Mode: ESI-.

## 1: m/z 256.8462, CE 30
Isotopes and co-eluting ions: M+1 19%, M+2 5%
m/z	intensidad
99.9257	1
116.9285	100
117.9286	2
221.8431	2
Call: Reads as inorganic or metal-containing ion. This scan alone may not settle the call. RT = 6.1 min

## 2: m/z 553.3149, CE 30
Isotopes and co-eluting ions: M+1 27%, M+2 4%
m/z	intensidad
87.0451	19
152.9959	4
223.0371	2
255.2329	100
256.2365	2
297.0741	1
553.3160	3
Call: Peaks explained: 255.2329 C16H31O2-, 87.0451 C4H7O2-. Tentative composition C26H50O10P-. RT = 6.1 min

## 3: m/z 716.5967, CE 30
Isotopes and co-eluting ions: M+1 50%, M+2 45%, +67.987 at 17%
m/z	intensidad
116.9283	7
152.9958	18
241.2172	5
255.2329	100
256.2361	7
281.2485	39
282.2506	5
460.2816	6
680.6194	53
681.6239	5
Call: Peaks explained: 680.6194 C42H82NO5-, 281.2485 C18H33O2-, 255.2329 C16H31O2-. Ion C42H83ClNO5-, likely [M+Cl]- of C42H83NO5; structure open. RT = 6.1 min

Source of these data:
Sample origin: Lacticaseibacillus casei
Mass spectrometer: Thermo Orbitrap Exploris 120
Sample metadata: genotype: wild type; dose: 1.5 mM; material: bacterial cells; medium: MRS; treatment: hydrogen peroxide oxidative stress; method: negative ion mode, reversed phase; time: 2 hours
Dataset: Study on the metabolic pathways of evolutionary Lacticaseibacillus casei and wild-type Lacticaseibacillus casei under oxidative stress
